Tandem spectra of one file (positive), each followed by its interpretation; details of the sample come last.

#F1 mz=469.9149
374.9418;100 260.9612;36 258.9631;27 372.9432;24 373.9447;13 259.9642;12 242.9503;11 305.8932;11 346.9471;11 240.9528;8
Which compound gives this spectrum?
Likely inorganic or metal-containing ion. Elutes at 1.5 min.

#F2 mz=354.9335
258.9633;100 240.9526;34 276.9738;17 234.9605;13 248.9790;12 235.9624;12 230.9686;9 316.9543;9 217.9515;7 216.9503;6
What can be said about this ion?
Likely inorganic or metal-containing ion. Elutes at 1.5 min.

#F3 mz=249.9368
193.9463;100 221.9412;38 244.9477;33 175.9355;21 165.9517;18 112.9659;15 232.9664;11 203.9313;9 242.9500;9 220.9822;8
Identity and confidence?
Likely inorganic or metal-containing ion. Elutes at 1.5 min.

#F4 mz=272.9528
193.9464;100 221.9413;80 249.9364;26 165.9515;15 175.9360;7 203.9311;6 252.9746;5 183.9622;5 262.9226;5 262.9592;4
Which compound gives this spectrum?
Likely inorganic or metal-containing ion. Elutes at 1.5 min.

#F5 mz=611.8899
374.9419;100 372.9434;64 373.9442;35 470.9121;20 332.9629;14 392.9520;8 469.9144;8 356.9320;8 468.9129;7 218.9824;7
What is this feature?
Likely inorganic or metal-containing ion. Elutes at 1.5 min.

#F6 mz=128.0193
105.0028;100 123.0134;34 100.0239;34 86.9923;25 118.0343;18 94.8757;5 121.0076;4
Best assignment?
Reads as magnesium adduct ion (MgC3H6NO3+). Elutes at 1.6 min.

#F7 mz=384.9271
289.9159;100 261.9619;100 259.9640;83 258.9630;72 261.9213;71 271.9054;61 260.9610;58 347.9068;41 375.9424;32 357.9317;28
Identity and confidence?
Likely inorganic or metal-containing ion. Elutes at 1.5 min.

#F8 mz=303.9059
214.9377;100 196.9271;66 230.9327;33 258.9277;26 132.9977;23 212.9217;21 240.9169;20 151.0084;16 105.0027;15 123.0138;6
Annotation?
Likely inorganic or metal-containing ion. Elutes at 1.5 min.

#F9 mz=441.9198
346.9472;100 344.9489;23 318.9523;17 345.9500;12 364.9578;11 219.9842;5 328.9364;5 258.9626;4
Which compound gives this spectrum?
Likely inorganic or metal-containing ion. Elutes at 1.5 min.

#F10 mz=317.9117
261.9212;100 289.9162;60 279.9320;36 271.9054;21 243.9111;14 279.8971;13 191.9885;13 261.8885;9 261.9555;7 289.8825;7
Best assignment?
Likely inorganic or metal-containing ion. Elutes at 1.5 min.

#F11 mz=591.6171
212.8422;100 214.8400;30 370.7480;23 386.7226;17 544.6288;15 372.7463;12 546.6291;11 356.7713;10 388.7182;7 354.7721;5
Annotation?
Likely inorganic or metal-containing ion. Elutes at 1.6 min.

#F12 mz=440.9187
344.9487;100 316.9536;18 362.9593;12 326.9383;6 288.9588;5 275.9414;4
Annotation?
Likely inorganic or metal-containing ion. Elutes at 1.5 min.

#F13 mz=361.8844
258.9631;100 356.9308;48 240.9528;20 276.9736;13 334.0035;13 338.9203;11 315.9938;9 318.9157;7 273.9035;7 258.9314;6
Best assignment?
Likely inorganic or metal-containing ion. Elutes at 1.6 min.

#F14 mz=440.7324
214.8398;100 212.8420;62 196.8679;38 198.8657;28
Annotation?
Likely inorganic or metal-containing ion. Elutes at 1.6 min.

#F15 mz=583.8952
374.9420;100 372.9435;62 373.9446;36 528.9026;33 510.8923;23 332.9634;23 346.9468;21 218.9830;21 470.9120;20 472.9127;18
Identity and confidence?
Likely inorganic or metal-containing ion. Elutes at 1.5 min.

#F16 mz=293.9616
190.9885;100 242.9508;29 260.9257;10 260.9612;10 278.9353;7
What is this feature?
Likely inorganic or metal-containing ion. Elutes at 1.6 min.

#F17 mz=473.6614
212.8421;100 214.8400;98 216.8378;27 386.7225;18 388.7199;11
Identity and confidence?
Likely inorganic or metal-containing ion. Elutes at 1.6 min.

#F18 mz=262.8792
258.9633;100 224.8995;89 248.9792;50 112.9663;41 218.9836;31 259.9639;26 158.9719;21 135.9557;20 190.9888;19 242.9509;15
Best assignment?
Likely inorganic or metal-containing ion. Elutes at 1.5 min.

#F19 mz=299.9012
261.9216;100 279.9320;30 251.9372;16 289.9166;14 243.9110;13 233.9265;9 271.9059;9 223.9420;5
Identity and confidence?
Likely inorganic or metal-containing ion. Elutes at 1.5 min.

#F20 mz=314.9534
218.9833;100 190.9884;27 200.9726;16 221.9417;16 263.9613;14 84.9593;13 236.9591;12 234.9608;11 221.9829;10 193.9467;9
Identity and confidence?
Likely inorganic or metal-containing ion. Elutes at 1.5 min.

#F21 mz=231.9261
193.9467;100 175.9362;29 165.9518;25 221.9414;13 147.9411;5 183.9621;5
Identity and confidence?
Likely inorganic or metal-containing ion. Elutes at 1.5 min.

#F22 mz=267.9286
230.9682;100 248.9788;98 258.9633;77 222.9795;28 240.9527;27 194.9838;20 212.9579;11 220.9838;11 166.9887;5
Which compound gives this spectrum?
Likely inorganic or metal-containing ion. Elutes at 1.5 min.

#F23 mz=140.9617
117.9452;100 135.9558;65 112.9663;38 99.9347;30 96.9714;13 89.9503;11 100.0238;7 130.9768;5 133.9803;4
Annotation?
Likely inorganic or metal-containing ion. Elutes at 1.5 min.

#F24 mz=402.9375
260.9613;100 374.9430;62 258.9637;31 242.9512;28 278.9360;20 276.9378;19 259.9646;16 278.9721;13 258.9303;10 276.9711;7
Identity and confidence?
Likely inorganic or metal-containing ion. Elutes at 1.5 min.

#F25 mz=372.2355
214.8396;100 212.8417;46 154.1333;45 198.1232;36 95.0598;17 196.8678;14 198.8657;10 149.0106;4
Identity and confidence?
Fragments with one fitting formula: 154.1333 C8H16N3+, 95.0598 C5H7N2+. Formula: undetermined. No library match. Elutes at 1.6 min.

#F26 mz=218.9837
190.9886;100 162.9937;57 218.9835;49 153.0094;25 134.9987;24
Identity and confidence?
Reads as calcium adduct ion (CaC8H5NO4+). Elutes at 1.5 min.

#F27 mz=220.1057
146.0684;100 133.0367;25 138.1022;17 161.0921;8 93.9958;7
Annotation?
Tentatively Hercynine, C[N+](C)(C)C(Cc1cnc[nH]1)C(=O)[O-] (C9H15N3O2, [M+Na]+). Class: Carboxylic acids and derivatives. Elutes at 1.6 min.
Peaks: 146.0684 C6H9N3Na+ (C3H6O2 lost); 138.1022 C7H12N3+ (C2H3NaO2 lost); 133.0367 C5H6N2NaO+ (C4H9NO lost)
Chance of each structure for C9H15N3O2 [M+Na]+: Hercynine, C[N+](C)(C)C(Cc1cnc[nH]1)C(=O)[O-]: 0.56; something else: 0.44

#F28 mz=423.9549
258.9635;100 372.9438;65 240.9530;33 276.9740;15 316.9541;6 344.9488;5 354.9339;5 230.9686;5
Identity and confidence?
Likely inorganic or metal-containing ion. Elutes at 1.5 min.

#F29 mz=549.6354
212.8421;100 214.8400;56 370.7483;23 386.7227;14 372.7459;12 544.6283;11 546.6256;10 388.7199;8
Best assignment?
Likely inorganic or metal-containing ion. Elutes at 1.6 min.

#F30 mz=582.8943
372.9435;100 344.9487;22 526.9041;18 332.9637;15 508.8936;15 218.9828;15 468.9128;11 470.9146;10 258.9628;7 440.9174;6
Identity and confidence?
Likely inorganic or metal-containing ion. Elutes at 1.5 min.

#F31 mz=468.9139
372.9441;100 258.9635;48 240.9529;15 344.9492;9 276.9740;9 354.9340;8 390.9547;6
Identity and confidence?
Likely inorganic or metal-containing ion. Elutes at 1.5 min.

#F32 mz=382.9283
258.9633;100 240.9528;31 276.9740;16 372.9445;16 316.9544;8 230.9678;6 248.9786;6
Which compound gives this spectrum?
Likely inorganic or metal-containing ion. Elutes at 1.5 min.

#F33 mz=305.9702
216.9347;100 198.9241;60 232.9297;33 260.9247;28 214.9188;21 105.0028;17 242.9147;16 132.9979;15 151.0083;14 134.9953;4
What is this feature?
Likely inorganic or metal-containing ion. Elutes at 1.5 min.

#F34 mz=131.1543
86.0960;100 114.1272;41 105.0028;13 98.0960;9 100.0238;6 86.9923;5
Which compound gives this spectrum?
Ion C7H19N2+, likely [M+H]+ of C7H18N2; structure open. Class: Organonitrogen compounds. Elutes at 1.5 min.
Peaks: 114.1272 C7H16N+ (NH3 lost); 86.0960 C5H12N+ (C2H7N lost)

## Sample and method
MS platform: Orbitrap Fusion
Sample: method: HSS T3 reversed-phase LC, positive ESI, Orbitrap Fusion; run type: pooled QC
Project: Sorghum Root Metabolomics
Tags: Sorghum, root, plant
